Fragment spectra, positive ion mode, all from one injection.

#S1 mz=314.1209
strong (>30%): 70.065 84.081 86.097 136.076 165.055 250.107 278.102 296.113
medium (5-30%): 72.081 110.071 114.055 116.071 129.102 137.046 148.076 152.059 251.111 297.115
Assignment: Precursor loses H2O to 296.113, 2 H2O to 278.102, CH2O2 + H2O to 250.107. Tentative composition C14H20NO7+. (p = 0.54). Eluted at 0.5 min.

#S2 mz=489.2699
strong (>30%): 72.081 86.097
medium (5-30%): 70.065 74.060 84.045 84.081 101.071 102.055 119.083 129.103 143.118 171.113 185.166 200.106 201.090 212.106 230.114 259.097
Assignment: Low-mass fragments fit 86.097 C5H12N+, 84.045 C4H6NO+, 74.060 C3H8NO+, 72.081 C4H10N+, 70.065 C4H8N+. Eluted at 1.1 min.

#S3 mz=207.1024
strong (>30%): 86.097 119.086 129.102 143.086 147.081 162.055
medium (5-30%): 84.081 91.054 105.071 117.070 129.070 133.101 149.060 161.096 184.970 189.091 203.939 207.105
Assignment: Precursor loses H2O to 189.091, CH2O2 to 161.096, C2H4O2 to 147.081, CH2O2 + H2O to 143.086. Low-mass fragments fit 143.086 C11H11+, 119.086 C9H11+, 105.071 C8H9+, 86.097 C5H12N+, 84.081 C5H10N+. Eluted at 1.5 min.

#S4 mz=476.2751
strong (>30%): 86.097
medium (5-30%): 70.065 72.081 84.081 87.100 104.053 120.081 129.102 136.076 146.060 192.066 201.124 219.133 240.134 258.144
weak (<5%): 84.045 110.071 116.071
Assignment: Low-mass fragments fit 120.081 C8H10N+, 86.097 C5H12N+, 84.081 C5H10N+, 72.081 C4H10N+, 70.065 C4H8N+. Eluted at 2.0 min.

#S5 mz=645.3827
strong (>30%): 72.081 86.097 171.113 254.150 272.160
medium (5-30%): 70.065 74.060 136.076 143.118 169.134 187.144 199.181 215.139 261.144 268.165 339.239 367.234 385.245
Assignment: Ion C29H53N6O10+, likely [M+H]+ of C29H52N6O10; structure open. (p = 0.76). Eluted at 2.3 min.

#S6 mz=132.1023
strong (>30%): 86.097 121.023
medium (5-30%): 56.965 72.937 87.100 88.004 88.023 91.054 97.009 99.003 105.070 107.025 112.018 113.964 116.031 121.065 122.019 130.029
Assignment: Precursor loses CH2O2 to 86.097. Ion C6H14NO2+, likely [M+H]+ of C6H13NO2; structure open. Some main peaks are unassigned, so the spectrum may be mixed. Eluted at 2.4 min.

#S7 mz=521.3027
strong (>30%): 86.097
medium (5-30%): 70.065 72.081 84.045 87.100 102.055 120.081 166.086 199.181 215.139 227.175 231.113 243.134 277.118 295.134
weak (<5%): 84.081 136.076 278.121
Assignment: Low-mass fragments fit 120.081 C8H10N+, 86.097 C5H12N+, 84.045 C4H6NO+, 72.081 C4H10N+, 70.065 C4H8N+. Eluted at 2.9 min.

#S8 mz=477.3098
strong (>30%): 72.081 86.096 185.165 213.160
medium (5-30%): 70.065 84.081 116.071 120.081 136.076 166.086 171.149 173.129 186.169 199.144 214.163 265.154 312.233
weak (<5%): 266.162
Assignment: Ion C25H41N4O5+, likely [M+H]+ of C25H40N4O5; structure open. Likely class: Polypeptides. A better scan would help confirm this. (p = 0.84). Eluted at 2.9 min.

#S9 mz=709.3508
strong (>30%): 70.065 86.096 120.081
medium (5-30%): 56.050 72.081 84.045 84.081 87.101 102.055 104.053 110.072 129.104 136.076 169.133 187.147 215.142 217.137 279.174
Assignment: Tentative composition C34H58N2NaO8S2+. Another ion of the same compound would help confirm this. (p = 0.63). Eluted at 3.1 min.

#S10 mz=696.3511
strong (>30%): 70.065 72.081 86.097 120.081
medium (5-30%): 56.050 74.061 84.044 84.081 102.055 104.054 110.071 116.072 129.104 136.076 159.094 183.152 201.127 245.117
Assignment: Low-mass fragments fit 120.081 C8H10N+, 86.097 C5H12N+, 84.044 C4H6NO+, 72.081 C4H10N+, 70.065 C4H8N+. Eluted at 3.2 min.

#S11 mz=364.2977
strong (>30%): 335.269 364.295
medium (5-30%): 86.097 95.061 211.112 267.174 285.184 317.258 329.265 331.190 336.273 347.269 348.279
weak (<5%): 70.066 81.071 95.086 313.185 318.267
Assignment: Tentative composition C21H38N3O2+. (p = 0.69). Eluted at 3.3 min.

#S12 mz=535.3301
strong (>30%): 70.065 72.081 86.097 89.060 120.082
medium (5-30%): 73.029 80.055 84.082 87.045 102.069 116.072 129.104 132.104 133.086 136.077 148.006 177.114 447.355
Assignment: Low-mass fragments fit 89.060 C4H9O2+, 86.097 C5H12N+, 73.029 C3H5O2+, 72.081 C4H10N+, 70.065 C4H8N+. Eluted at 3.4 min.

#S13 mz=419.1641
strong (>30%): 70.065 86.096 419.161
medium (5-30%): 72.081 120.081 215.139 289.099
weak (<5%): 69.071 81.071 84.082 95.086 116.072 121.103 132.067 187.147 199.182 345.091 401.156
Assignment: Tentative composition C19H28N2NaO5S+. Another ion of the same compound would help confirm this. (p = 0.52). Eluted at 3.4 min.

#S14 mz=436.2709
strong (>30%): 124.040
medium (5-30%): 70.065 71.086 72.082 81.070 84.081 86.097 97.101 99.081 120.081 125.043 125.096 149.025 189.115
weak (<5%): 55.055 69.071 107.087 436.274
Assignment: Low-mass fragments fit 120.081 C8H10N+, 97.101 C7H13+, 86.097 C5H12N+, 71.086 C5H11+, 70.065 C4H8N+. Tentative formulas, best first: C21H42NO6S+, score 0.31; C24H38NO6+, score 0.28. Eluted at 3.4 min.

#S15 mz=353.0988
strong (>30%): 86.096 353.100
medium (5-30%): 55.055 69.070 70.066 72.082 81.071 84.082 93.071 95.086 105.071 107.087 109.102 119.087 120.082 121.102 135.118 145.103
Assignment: Low-mass fragments fit 86.096 C5H12N+, 84.082 C5H10N+, 81.071 C6H9+, 72.082 C4H10N+, 70.066 C4H8N+. Tentative formulas, best first: C16H21N2O3S2+, score 0.27; C15H17N2O8+, score 0.11. Eluted at 3.4 min.

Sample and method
Organism: Mus musculus
Acquired on: Q-Exactive
Preparation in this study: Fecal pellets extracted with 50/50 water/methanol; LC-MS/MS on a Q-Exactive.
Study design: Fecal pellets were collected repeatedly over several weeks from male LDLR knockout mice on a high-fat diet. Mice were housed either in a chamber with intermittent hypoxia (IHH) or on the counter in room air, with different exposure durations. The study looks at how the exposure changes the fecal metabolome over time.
Run details: setting: In chamber; treatment: intermittent hypoxia (IHH); time: collection 1; genotype: LDLR knockout; cage: 1; material: feces; dose: 8 weeks; latitude and longitude as deposited: 32.84 N, 117.26 W; medium: high-fat diet; extract: 50/50 water/methanol
Data set: Mouse Fecal Metabolites
Keywords: Mouse, Fecal, Feces
Accession: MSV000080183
